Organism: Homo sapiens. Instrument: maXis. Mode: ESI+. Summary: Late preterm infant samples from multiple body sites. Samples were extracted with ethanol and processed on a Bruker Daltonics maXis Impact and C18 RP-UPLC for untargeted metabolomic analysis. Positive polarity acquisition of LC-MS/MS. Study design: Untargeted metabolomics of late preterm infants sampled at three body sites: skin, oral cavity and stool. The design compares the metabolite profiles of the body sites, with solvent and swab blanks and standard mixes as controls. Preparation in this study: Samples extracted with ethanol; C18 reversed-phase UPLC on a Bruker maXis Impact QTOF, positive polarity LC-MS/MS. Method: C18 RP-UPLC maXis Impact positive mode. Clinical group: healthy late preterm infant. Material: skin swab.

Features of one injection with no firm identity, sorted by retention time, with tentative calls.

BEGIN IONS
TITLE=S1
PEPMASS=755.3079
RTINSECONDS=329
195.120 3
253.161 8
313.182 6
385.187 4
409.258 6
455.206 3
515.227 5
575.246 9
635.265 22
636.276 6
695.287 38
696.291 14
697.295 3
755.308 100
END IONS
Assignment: Tentative composition C34H52NaO17+. Estimated probability 0.67.

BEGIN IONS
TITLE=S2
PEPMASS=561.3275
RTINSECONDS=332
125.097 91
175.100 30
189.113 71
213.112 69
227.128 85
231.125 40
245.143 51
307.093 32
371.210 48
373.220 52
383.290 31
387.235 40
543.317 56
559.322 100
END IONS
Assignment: Tentative composition C28H49O11+. This scan alone may not settle the call. Estimated probability 0.89.

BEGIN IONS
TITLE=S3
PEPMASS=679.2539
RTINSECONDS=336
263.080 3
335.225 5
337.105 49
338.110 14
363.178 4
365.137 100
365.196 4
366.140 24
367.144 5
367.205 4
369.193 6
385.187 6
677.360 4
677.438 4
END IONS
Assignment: Ranked ion formulas (unconfirmed): C40H39O10+, score 0.15.

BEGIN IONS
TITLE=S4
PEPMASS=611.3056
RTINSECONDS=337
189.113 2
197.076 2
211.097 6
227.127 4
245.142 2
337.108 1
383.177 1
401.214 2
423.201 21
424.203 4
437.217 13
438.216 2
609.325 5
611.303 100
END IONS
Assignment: Tentative composition C29H48NaO12+.

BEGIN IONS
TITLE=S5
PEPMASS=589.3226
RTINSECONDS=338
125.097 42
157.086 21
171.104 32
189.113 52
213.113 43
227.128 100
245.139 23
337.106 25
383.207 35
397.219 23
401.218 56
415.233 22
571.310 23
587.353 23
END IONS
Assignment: Peaks explained: 401.218 C20H33O8+, 227.128 C12H19O4+, 213.113 C11H17O4+, 189.113 C9H17O4+. Tentative composition C29H49O12+.

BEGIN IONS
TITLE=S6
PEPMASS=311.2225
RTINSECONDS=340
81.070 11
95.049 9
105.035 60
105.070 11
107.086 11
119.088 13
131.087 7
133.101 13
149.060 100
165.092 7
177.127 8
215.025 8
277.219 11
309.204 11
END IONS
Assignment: Fragments: 149.060 C9H9O2+, 105.035 C7H5O+. C18H31O4+; most likely C18H30O4 as [M+H]+. No structure assigned. Estimated probability 0.71.

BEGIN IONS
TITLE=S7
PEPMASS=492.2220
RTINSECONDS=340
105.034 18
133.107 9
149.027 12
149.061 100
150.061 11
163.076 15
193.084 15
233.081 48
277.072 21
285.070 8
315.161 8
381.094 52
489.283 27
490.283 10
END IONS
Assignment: C25H34NO9+; most likely C25H30O9 as [M+NH4]+. No structure assigned. Another ion of the same compound would help confirm this. Estimated probability 0.86.

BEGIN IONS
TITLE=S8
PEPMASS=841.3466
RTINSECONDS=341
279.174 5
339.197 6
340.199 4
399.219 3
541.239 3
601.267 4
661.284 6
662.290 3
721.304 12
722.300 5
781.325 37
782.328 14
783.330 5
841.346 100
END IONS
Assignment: Precursor loses C2H4O2 to 781.325, C6H12O6 to 661.284.
